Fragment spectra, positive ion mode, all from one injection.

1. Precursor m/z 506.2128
110.0714	8	C5H8N3+
120.0808	12
128.1071	14	C7H14NO+
166.0864	7	C9H12NO2+
166.1227	6	C10H16NO+
180.0656	9	C9H10NO3+
198.0762	8	C9H12NO4+
212.0918	18	C10H14NO4+
226.0712	26	C10H12NO5+
227.1756	22	C12H23N2O2+
228.1235	6	C11H18NO4+
229.1547	10	C11H21N2O3+
231.1705	7	C11H23N2O3+
238.1076	15	C12H16NO4+
241.1912	24	C13H25N2O2+
242.0662	7	C10H12NO6+
244.0819	15	C10H14NO6+
255.1703	8	C13H23N2O3+
259.0816	7	C11H15O7+
263.1392	36	C14H19N2O3+
266.1026	7	C13H16NO5+
269.1862	10	C14H25N2O3+
323.1236	7	C15H19N2O6+
325.1762	8	C16H25N2O5+
341.1339	6	C15H21N2O7+
359.1605	100	C19H23N2O5+
360.1640	15
392.1322	9
Annotation: Ion formula probably C24H32N3O9+. This scan alone may not settle the call. Elutes at 3.4 min.

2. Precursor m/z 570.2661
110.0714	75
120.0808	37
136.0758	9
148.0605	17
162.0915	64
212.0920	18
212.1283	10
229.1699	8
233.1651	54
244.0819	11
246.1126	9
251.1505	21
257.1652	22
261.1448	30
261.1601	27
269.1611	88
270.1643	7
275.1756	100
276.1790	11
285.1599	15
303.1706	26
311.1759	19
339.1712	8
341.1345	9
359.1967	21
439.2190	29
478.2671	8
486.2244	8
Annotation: Fragments with one fitting formula: 148.0605 C5H10NO4+, 136.0758 C8H10NO+, 110.0714 C5H8N3+. Elutes at 3.3 min.

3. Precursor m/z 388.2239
104.0529	4
116.0707	3
120.0809	40
132.0808	38	C9H10N+
133.0840	3
150.0585	7
159.0917	3
166.0864	3
184.0969	4
188.0707	4	C11H10NO2+
201.1387	100	C13H17N2+
202.1422	8
210.0764	3
212.0919	20	C10H14NO4+
226.1074	3
229.1187	7	C10H17N2O4+
229.1337	46	C14H17N2O+
230.1374	5
257.1286	56	C15H17N2O2+
258.1322	7
275.1391	4
291.1705	57	C16H23N2O3+ (C5H7NO lost)
292.1739	8
295.1288	5
325.1187	3
325.1760	4
343.1294	5
388.2233	22	C21H30N3O4+ (precursor)
Annotation: Ion C21H30N3O4+, likely [M+H]+ of C21H29N3O4; structure open. Class: Carboxylic acids and derivatives. Elutes at 3.3 min.

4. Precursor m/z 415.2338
116.0708	7	C5H10NO2+
125.0711	19	C6H9N2O+
140.0707	20	C7H10NO2+
159.0919	10	C10H11N2+
183.1494	100	C10H19N2O+
184.1529	6
186.0762	9	C8H12NO4+
188.0707	13	C11H10NO2+
205.0974	17	C11H13N2O2+
211.1443	53	C11H19N2O2+
212.0919	10	C10H14NO4+
229.1549	9	C11H21N2O3+
238.1076	25	C12H16NO4+
239.1393	9	C12H19N2O3+
256.1185	10
256.1446	29	C15H18N3O+
266.1026	13
267.1706	7	C14H23N2O3+
270.1338	10
278.1390	10	C15H20NO4+
284.1138	21
284.1393	27	C16H18N3O2+
288.1022	10
301.1548	15	C17H21N2O3+
318.1816	28	C17H24N3O3+ (C5H7NO lost)
325.1760	14
334.1079	11
415.2345	10	C22H31N4O4+ (precursor)
Annotation: [M+H]+ of C22H30N4O4; a weak lead is CC(C)CC(NC(=O)C1CCCN1)C(=O)NC(Cc1c[nH]c2ccccc12)C(=O)O or something close to it. Elutes at 3.2 min.

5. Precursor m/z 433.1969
120.0809	24
129.1023	5
138.0916	5	C8H12NO+
143.0704	17	C7H11O3+
166.0865	13	C9H12NO2+
168.1019	10	C9H14NO2+
171.0653	46	C8H11O4+
182.1177	6	C10H16NO2+
184.0970	12	C9H14NO3+
200.1284	5	C10H18NO3+
211.1079	7	C10H15N2O3+
212.0919	15	C10H14NO4+
214.1076	32	C10H16NO4+
228.1234	10	C11H18NO4+
240.1233	46	C12H18NO4+
256.1183	12	C12H18NO5+
260.0919	14	C14H14NO4+
263.1392	19	C14H19N2O3+
268.1180	16	C13H18NO5+
270.1339	6	C13H20NO5+
286.1286	8	C13H20NO6+
318.1508	6
319.0979	7	C20H15O4+
334.1088	6	C20H16NO4+ (C2H13NO3 lost)
352.1169	8	C20H18NO5+ (C2H11NO2 lost)
359.1605	100	C19H23N2O5+ (C3H6O2 lost)
360.1645	5
433.1977	41	C22H29N2O7+ (precursor)
Annotation: Ion C22H29N2O7+, likely [M+H]+ of C22H28N2O7; structure open. Elutes at 3.4 min.

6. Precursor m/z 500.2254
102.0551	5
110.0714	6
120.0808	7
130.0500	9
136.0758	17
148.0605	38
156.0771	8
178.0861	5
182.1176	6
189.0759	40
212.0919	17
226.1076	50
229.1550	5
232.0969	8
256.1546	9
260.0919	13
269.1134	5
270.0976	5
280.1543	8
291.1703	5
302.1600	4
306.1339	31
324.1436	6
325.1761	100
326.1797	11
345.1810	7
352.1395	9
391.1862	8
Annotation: Fragments with one fitting formula: 156.0771 C6H10N3O2+, 148.0605 C5H10NO4+, 136.0758 C8H10NO+, 130.0500 C5H8NO3+, 110.0714 C5H8N3+, 102.0551 C4H8NO2+. Elutes at 3.3 min.

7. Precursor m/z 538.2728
116.0707	2	C5H10NO2+
120.0808	2
129.1022	2
136.0758	8	C8H10NO+
197.0808	1	C10H13O4+
197.1286	1	C10H17N2O2+
212.0919	5	C10H14NO4+
213.1236	13	C10H17N2O3+
214.1272	2
229.1550	2	C11H21N2O3+
243.1342	4	C11H19N2O4+
250.1075	3	C13H16NO4+
263.1393	6	C14H19N2O3+
277.1300	1
278.1025	2	C14H16NO5+
293.1126	1	C14H17N2O5+
326.1214	2	C13H21NNaO7+
338.1235	1	C16H20NO7+
379.1838	2	C17H28N2NaO6+
395.2163	1	C18H32N2NaO6+
422.2289	2	C21H32N3O6+
424.2431	2
425.1896	15	C18H30N2NaO8+
426.1935	2
439.2058	3	C19H32N2NaO8+ (C5H9NO lost)
441.2216	4	C19H34N2NaO8+ (C5H7NO lost)
459.2138	2
538.2738	100	C24H41N3NaO9+ (precursor)
Annotation: Ion C24H41N3NaO9+, likely [M+Na]+ of C24H41N3O9; structure open. This ion alone may not settle the call. Elutes at 3.4 min.

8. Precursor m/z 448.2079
116.0707	2
120.0809	7
138.0914	5	C8H12NO+
140.0707	6	C7H10NO2+
142.0863	2
166.0864	6	C9H12NO2+
168.0656	2
184.0969	3
186.0762	4	C8H12NO4+
194.0812	2
212.0919	8	C10H14NO4+
223.1079	2
228.1234	2
237.1235	2
238.1074	2
263.1393	16	C14H19N2O3+
264.1428	1
285.1239	2
285.1449	2
289.1548	6	C16H21N2O3+
306.1425	2
313.1545	1
335.1607	3
339.1708	3
359.1605	100	C19H23N2O5+ (C3H7NO2 lost)
360.1638	11
385.1761	4
404.1795	2
Annotation: Ion C22H30N3O7+, likely [M+H]+ of C22H29N3O7; structure open. Elutes at 3.4 min.

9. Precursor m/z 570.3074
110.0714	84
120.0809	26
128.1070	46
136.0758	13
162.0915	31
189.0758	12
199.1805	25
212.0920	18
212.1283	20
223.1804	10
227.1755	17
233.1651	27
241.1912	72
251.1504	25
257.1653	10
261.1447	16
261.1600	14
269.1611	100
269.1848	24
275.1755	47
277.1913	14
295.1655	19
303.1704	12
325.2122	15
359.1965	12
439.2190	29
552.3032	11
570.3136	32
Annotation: Fragments with one fitting formula: 136.0758 C8H10NO+, 128.1070 C7H14NO+, 110.0714 C5H8N3+. Formula candidates: C33H40N5O4+ 0.10. Elutes at 3.4 min.

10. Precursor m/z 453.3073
110.0713	1
116.0706	1
120.0808	2
129.1022	1
167.1544	29	C10H19N2+
168.1580	2
189.0759	2
195.1493	33	C11H19N2O+
196.1530	2
211.1805	3
212.0922	2
223.1443	100	C12H19N2O2+
224.1478	9
239.1754	3
308.2334	1
336.2283	11	C18H30N3O3+
337.2319	1
436.2440	2
453.3070	2	C23H41N4O5+ (precursor)
Annotation: Ion C23H41N4O5+, likely [M+H]+ of C23H40N4O5; structure open. Elutes at 3.3 min.

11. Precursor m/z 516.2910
116.0707	47	C5H10NO2+
120.0809	12
189.0759	93	C8H13O5+
212.0919	37	C10H14NO4+
215.1393	54	C10H19N2O3+
229.1550	81	C11H21N2O3+
240.1233	22	C12H18NO4+
242.1390	16	C12H20NO4+
244.0973	10	C14H14NO3+
256.1547	48	C13H22NO4+
268.1183	41	C13H18NO5+
270.1339	13	C13H20NO5+
274.1652	23	C13H24NO5+
284.1496	11	C14H22NO5+
286.1288	82	C13H20NO6+
288.1446	32	C13H22NO6+
290.1389	16
298.1289	13	C14H20NO6+
302.1602	100	C14H24NO6+
303.1633	12
311.1602	17	C15H23N2O5+
339.1919	19	C17H27N2O5+
367.1863	32	C18H27N2O6+
381.2029	10	C19H29N2O6+
383.2183	16	C19H31N2O6+
401.2878	9
424.2448	12	C21H34N3O6+ (C3H8O3 lost)
498.2816	19	C24H40N3O8+ (H2O lost)
Annotation: Ion C24H42N3O9+, likely [M+H]+ of C24H41N3O9; structure open. Elutes at 3.4 min.

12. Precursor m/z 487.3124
120.0809	10
129.1023	84
130.0863	13	C6H12NO2+
132.1020	11	C6H14NO2+
136.0755	8	C8H10NO+
147.1129	35	C6H15N2O2+
182.1178	22	C10H16NO2+
200.1281	11	C10H18NO3+
212.0920	23	C10H14NO4+
215.1393	18	C10H19N2O3+
225.1236	57	C11H17N2O3+
227.1391	11	C11H19N2O3+
228.1233	100	C11H18NO4+
229.1551	20	C11H21N2O3+
242.1865	9	C12H24N3O2+
243.1342	49	C11H19N2O4+
244.0818	41	C10H14NO6+
245.1863	22	C12H25N2O3+
256.0818	10	C11H14NO6+
258.0978	14	C11H16NO6+
260.1972	48	C12H26N3O3+
311.1607	9	C15H23N2O5+
338.2082	13	C17H28N3O4+
341.2072	15	C17H29N2O5+
356.2182	36	C17H30N3O5+
374.2290	9	C17H32N3O6+
426.2711	13	C22H38N2O6+•
487.3138	83	C23H43N4O7+ (precursor)
Annotation: Ion C23H43N4O7+, likely [M+H]+ of C23H42N4O7; structure open. Elutes at 3.4 min.

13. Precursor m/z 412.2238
116.0707	6	C5H10NO2+
118.0862	1
120.0808	100
121.0841	5
183.0765	3
254.1025	3
265.1549	16	C14H21N2O3+
266.1591	1
267.1494	66	C17H19N2O+
268.1528	8
282.0973	2
295.1443	7	C18H19N2O2+
296.1477	1
367.1864	1
Annotation: [M+H]+ of C23H29N3O4; probably Phe-Phe-Val, CC(C)C(NC(=O)C(Cc1ccccc1)NC(=O)C(N)Cc1ccccc1)C(=O)O or a near isomer. Class: Carboxylic acids and derivatives. Elutes at 3.3 min.
Structure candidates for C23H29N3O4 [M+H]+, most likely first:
  Phe-Phe-Val, CC(C)C(NC(=O)C(Cc1ccccc1)NC(=O)C(N)Cc1ccccc1)C(=O)O (72%)
  none of these (28%)

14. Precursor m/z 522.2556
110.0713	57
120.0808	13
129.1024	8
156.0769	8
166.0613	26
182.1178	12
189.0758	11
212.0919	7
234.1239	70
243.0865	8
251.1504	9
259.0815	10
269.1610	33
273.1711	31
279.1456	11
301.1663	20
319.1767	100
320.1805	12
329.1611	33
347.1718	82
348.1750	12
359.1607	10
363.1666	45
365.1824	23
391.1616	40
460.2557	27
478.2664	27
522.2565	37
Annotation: Losses from the precursor: CO2 to 478.2664, C8H13NO5 to 319.1767. Fragments with one fitting formula: 156.0769 C6H10N3O2+, 110.0713 C5H8N3+. Elutes at 3.5 min.

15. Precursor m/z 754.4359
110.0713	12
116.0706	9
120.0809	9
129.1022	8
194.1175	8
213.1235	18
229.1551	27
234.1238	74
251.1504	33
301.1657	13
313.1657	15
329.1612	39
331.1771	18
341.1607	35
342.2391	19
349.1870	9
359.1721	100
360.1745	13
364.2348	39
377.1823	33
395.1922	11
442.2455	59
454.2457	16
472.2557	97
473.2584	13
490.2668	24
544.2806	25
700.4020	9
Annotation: Fragments with one fitting formula: 116.0706 C5H10NO2+, 110.0713 C5H8N3+. Elutes at 3.3 min.

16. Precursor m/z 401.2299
114.0551	19	C5H8NO2+
116.0706	12	C5H10NO2+
132.1020	14	C6H14NO2+
168.1021	100	C9H14NO2+
182.1177	59	C10H16NO2+
187.0603	26	C8H11O5+
189.0759	25	C8H13O5+
196.0970	17	C10H14NO3+
210.1125	12	C11H16NO3+
212.0921	10	C10H14NO4+
226.1076	11	C11H16NO4+
238.1076	14	C12H16NO4+
242.1028	22	C11H16NO5+
242.1390	38	C12H20NO4+
254.1386	13	C13H20NO4+
256.1182	60	C12H18NO5+
256.1547	23	C13H22NO4+
269.1133	9	C12H17N2O5+
270.0977	13	C12H16NO6+
281.1863	28	C15H25N2O3+
284.1133	41	C13H18NO6+
285.1166	8
309.1822	10	C16H25N2O4+ (C3H8O3 lost)
311.1605	47	C15H23N2O5+ (C4H10O2 lost)
327.1924	10	C16H27N2O5+ (C3H6O2 lost)
337.1755	9	C17H25N2O5+ (C2H8O2 lost)
355.1870	14	C17H27N2O6+ (C2H6O lost)
383.1811	14
Annotation: Ion formula probably C19H33N2O7+. This scan alone may not settle the call. Elutes at 3.3 min.

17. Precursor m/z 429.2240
116.0705	5	C5H10NO2+
120.0809	8
129.1025	5
132.1021	6	C6H14NO2+
136.0757	5	C8H10NO+
184.1333	5	C10H18NO2+
212.0921	6	C10H14NO4+
214.1076	16	C10H16NO4+
226.1080	5	C11H16NO4+
236.0921	12	C12H14NO4+
236.1281	6	C13H18NO3+
251.1395	6	C13H19N2O3+
253.1545	6	C13H21N2O3+
269.1501	10	C13H21N2O4+
269.1863	16	C14H25N2O3+
281.1499	19	C14H21N2O4+
282.1339	23	C14H20NO5+
298.1284	8	C14H20NO6+
299.1604	100	C14H23N2O5+
300.1632	9
319.2019	6	C18H27N2O3+
337.2123	6	C18H29N2O4+ (C2H4O4 lost)
345.1660	96	C15H25N2O7+ (C5H8O lost)
346.1692	9
365.2072	21	C19H29N2O5+ (CH2O2 + H2O lost)
383.2180	50	C19H31N2O6+ (CH2O2 lost)
384.2213	6
429.2231	12	C20H33N2O8+ (precursor)
Annotation: Ion C20H33N2O8+, likely [M+H]+ of C20H32N2O8; structure open. Class: Carboxylic acids and derivatives. Elutes at 3.4 min.

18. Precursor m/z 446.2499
116.0707	28	C5H10NO2+
120.0809	41
132.1021	18	C6H14NO2+
140.0707	11	C7H10NO2+
166.0864	15	C9H12NO2+
182.1177	36	C10H16NO2+
183.0766	35	C8H11N2O3+
184.0605	28	C8H10NO4+
188.0708	19	C11H10NO2+
200.1283	11	C10H18NO3+
202.0712	21	C8H12NO5+
214.1075	40	C10H16NO4+
221.0924	11	C11H13N2O3+
228.1232	100	C11H18NO4+
245.1861	35	C12H25N2O3+
254.1025	60	C12H16NO5+
269.1498	22	C13H21N2O4+
270.1341	18	C13H20NO5+
282.0974	25
286.1074	18
287.1427	35
289.1544	13
297.1448	53	C14H21N2O5+
315.1553	24	C14H23N2O6+
332.1131	14
333.1483	13
383.1628	26
401.1722	24
Annotation: Ion C20H36N3O8+, likely [M+H]+ of C20H35N3O8; structure open. Elutes at 3.5 min.

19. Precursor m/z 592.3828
110.0713	4	C5H8N3+
116.0707	1
120.0808	3
129.1023	3
136.0759	1
166.0613	4
183.1495	2
211.1441	3
212.0919	1
213.1239	1
223.1555	4	C11H19N4O+
229.1550	15	C11H21N2O3+
230.1582	1
234.1238	8	C12H16N3O2+
251.1505	83	C12H19N4O2+
252.0980	2
252.1545	7
279.1335	1
279.1459	2
297.1443	1
342.2391	11
343.2424	1
346.2239	7
364.2346	100	C18H30N5O3+
365.2381	12
376.1985	2
437.2515	1
592.3821	2	C29H50N7O6+ (precursor)
Annotation: [M+H]+ of C29H49N7O6; a weak lead is CCC(C)C(NC(=O)C1CCCN1C(=O)C(Cc1cnc[nH]1)NC(=O)C(CC(C)C)NC(=O)C(N)CC(C)C)C(=O)O or something close to it. Class: Polypeptides. Elutes at 3.3 min.

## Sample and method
Organism: Niastella sp. CF465
Mass spectrometer: Q Exactive
Method: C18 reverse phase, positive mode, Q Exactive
Strain: Niastella sp. CF465
Extract: methanol-water (1:1)
Material: culture supernatant
Medium: R2A
Dataset: Populus trees 153 microbial isolates
Keywords: Populus tree, Plant-microbiome
